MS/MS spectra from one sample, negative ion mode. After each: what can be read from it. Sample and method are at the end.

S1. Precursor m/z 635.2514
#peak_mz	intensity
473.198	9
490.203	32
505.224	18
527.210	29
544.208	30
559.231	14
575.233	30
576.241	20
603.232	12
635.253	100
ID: Losses from the precursor: C6H10O5 to 473.198. Ranked ion formulas (unconfirmed): C36H35N4O7- (92% of fragment height). Elutes at 7.5 min. Energy setting: 30.

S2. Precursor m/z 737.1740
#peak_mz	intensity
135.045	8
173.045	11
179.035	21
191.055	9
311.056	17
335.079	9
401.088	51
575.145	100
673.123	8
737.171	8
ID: Ion C36H33O17-, likely [M-H]- of C36H34O17; structure open. (p = 0.92). Elutes at 4.0 min. Energy setting: 30.
Peak formulas, by exact mass: 135.045 C8H7O2- | 173.045 C7H9O5- | 179.035 C9H7O4- | 191.055 C7H11O6- | 311.056 C17H11O6- | 401.088 C20H17O9- | 737.171 C36H33O17- (precursor)

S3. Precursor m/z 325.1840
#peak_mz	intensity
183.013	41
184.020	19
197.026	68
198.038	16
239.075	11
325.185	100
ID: Composition C18H29O3S-; not identified further. A better scan would help confirm this. Elutes at 7.1 min. Energy setting: 30.

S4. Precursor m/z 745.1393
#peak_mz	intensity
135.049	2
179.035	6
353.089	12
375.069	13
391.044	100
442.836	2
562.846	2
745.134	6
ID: Ranked ion formulas (unconfirmed): C23H39O23P2- (94% of fragment height). Elutes at 1.5 min. Energy setting: 30.

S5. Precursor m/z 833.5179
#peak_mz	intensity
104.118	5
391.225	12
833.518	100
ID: Likely the lipid PI 34:2 (C43H79O13P, [M-H]-). A better scan would help confirm this. (p = 0.86). Elutes at 9.3 min. Energy setting: 30.

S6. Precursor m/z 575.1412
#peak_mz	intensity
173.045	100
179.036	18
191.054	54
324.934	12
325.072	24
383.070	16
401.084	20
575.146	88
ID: Ranked ion formulas (unconfirmed): C21H28N4O13P- (100% of fragment height). Elutes at 4.0 min. Energy setting: 30.

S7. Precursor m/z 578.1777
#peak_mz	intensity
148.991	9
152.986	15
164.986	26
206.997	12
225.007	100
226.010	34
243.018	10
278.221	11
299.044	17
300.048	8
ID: No confident match or formula. The spectrum may be mixed. Elutes at 6.8 min. Energy setting: 30.

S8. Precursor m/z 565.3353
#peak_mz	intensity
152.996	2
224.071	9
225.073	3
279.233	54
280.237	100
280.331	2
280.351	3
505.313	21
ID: Composition C27H51NO9P-; not identified further. What was isolated is the M+1 isotope of that ion. Elutes at 7.1 min. Energy setting: 30.

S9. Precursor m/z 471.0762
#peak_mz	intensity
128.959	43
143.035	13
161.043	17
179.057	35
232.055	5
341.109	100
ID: Ranked ion formulas (unconfirmed): C15H23N2O11S2- (100% of fragment height). The first would be C15H24N2O11S2 as [M-H]-. Under C15H23N2O11S2-: assigned ions: 341.109 C12H21O11-, 161.043 C10H9S-, 143.035 C6H7O4-, 128.959 C3HN2S2-. Elutes at 0.6 min. Energy setting: 30.

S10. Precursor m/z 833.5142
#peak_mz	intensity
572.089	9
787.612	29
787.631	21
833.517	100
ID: Best ion formula, uncertain: C43H76O13P-. What was isolated is the M+2 isotope of that ion. Elutes at 10.1 min. Energy setting: 30.

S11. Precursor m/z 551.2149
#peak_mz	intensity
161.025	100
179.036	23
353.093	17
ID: Best ion formula, uncertain: C27H35O12-. (p = 0.71). Elutes at 4.9 min. Energy setting: 30.
Peak formulas, by exact mass: 161.025 C9H5O3-

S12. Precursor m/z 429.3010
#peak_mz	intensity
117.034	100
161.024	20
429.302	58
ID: Best ion formula, uncertain: C27H41O4-. (p = 0.54). Elutes at 8.3 min. Energy setting: 30.
Peak formulas, by exact mass: 117.034 C8H5O- | 161.024 C9H5O3- | 429.302 C27H41O4- (precursor)

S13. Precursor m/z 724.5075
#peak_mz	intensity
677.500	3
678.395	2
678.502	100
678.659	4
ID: Losses from the precursor: CH2O2 to 678.502. Ranked ion formulas (unconfirmed): C46H66N3O4- (53% of fragment height). Elutes at 4.2 min. Energy setting: 30.

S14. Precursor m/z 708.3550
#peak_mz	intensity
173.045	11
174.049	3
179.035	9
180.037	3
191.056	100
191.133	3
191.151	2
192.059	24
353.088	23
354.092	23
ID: No annotation. The spectrum may be mixed. Elutes at 3.1 min. Energy setting: 30.

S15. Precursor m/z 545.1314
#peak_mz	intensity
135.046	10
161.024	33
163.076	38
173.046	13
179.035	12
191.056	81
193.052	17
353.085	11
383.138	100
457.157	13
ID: Composition C26H25O13-; not identified further. Class: Organooxygen compounds. (p = 0.99). Elutes at 4.0 min. Energy setting: 30.
Peak formulas, by exact mass: 161.024 C9H5O3- | 163.076 C10H11O2- | 173.046 C7H9O5- | 179.035 C9H7O4- | 191.056 C7H11O6-

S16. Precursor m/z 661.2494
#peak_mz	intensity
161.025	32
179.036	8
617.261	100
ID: Best ion formula, uncertain: C33H41O14-. (p = 0.81). Elutes at 4.6 min. Energy setting: 30.
Peak formulas, by exact mass: 161.025 C9H5O3- | 179.036 C9H7O4- | 617.261 C32H41O12- (CO2 lost)

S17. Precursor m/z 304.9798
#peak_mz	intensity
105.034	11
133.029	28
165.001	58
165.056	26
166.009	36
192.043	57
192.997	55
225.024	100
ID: Ion C10H9O7S2-, likely [M-H]- of C10H10O7S2; structure open. (p = 0.92). Elutes at 3.9 min. Energy setting: 30.
Peak formulas, by exact mass: 105.034 C7H5O- (C3H4O6S2 lost) | 133.029 C8H5O2- (C2H4O5S2 lost) | 165.001 C8H5O2S- (C2H4O5S lost) | 166.009 C8H6O2S-• | 192.043 C10H8O4-• | 192.997 C9H5O3S- (CH4O4S lost)

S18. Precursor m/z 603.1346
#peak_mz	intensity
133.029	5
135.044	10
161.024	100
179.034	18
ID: Ion C28H27O15-, likely [M-H]- of C28H28O15; structure open. (p = 0.82) The spectrum may be mixed. Elutes at 4.7 min. Energy setting: 30.
Peak formulas, by exact mass: 133.029 C8H5O2- | 135.044 C8H7O2- | 161.024 C9H5O3- | 179.034 C9H7O4-

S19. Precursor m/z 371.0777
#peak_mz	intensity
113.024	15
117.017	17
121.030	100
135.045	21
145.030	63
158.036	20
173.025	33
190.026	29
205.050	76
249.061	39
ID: Ion C19H15O8-, likely [M-H]- of C19H16O8; structure open. (p = 0.83) The spectrum may be mixed. Elutes at 3.7 min. Energy setting: 30.
Peak formulas, by exact mass: 113.024 C5H5O3- | 121.030 C7H5O2- | 135.045 C8H7O2- | 145.030 C9H5O2- | 158.036 C10H6O2-• | 190.026 C10H6O4-• | 205.050 C11H9O4- (C8H6O4 lost)
Possible structures for C19H16O8 [M-H]- (probability): 2,3-dibenzoyloxy-4-methoxy-4-oxobutanoic acid, COC(=O)C(OC(=O)c1ccccc1)C(OC(=O)c1ccccc1)C(=O)O 46% | 2-benzoyloxy-3-(benzoyloxymethyl)butanedioic acid, O=C(OCC(C(=O)O)C(OC(=O)c1ccccc1)C(=O)O)c1ccccc1 3% | none of these 51%

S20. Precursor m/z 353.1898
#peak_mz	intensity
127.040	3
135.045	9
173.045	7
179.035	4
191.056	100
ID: Reads as multiply charged ion. Another ion of the same compound would help confirm this. (p = 0.90) The spectrum may be mixed. Elutes at 3.1 min. Energy setting: 30.

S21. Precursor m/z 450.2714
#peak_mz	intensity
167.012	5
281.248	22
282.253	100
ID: Composition C22H42O7P-; not identified further. What was isolated is the M+1 isotope of that ion. Elutes at 8.9 min. Energy setting: 30.

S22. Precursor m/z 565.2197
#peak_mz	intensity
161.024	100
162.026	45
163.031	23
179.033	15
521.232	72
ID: Best ion formula, uncertain: C28H35O12-. What was isolated is the M+2 isotope of that ion. Elutes at 4.7 min. Energy setting: 30.

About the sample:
Species: Ipomoea batatas
MS platform: Shimadzu LCMS-9030
Material: leaves
Method: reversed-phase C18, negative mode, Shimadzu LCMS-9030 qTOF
Strain: Jane
Extract: 80% methanol
Run details: number: 1; sample source: leaves Biological Replication
Study: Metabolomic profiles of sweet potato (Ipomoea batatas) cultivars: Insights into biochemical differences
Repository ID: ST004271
